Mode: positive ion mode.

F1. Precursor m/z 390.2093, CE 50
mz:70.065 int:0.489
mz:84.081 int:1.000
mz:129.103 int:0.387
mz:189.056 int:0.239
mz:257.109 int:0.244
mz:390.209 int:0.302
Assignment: Ion C14H28N7O6+, likely [M+H]+ of C14H27N7O6; structure open. A better scan would help confirm this. It comes off at 15.1 min.
Fragment ions: 70.065 C4H8N+ | 84.081 C5H10N+ | 129.103 C6H13N2O+ | 390.209 C14H28N7O6+ (precursor)

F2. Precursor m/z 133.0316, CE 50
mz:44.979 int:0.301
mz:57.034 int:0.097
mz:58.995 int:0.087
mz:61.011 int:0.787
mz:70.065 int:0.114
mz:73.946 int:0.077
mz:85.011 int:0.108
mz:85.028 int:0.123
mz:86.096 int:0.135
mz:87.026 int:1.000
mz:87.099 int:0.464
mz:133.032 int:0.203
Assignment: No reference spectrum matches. No formula scored well. Losses from the precursor: CH2O2 to 87.026. By mass alone: 85.028 C4H5O2+, 57.034 C3H5O+. The spectrum may be mixed. It comes off at 15.1 min.

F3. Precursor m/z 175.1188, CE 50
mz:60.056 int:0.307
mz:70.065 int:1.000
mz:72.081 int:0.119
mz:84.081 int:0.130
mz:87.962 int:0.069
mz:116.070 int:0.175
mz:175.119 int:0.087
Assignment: Likely Arginine, NC(N)=NCCCC(N)C(=O)O (C6H14N4O2, [M+H]+). It comes off at 15.1 min.
Ranked candidates for C6H14N4O2 [M+H]+: 80% Arginine, NC(N)=NCCCC(N)C(=O)O | 20% none of these
Fragment ions: 70.065 C4H8N+ | 72.081 C4H10N+ | 84.081 C5H10N+ | 116.070 C5H10NO2+ | 175.119 C6H15N4O2+ (precursor)

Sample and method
Acquired on: Thermo Orbitrap Exploris 240
Run type: pooled QC
Run details: material: Bacterial cells
Title: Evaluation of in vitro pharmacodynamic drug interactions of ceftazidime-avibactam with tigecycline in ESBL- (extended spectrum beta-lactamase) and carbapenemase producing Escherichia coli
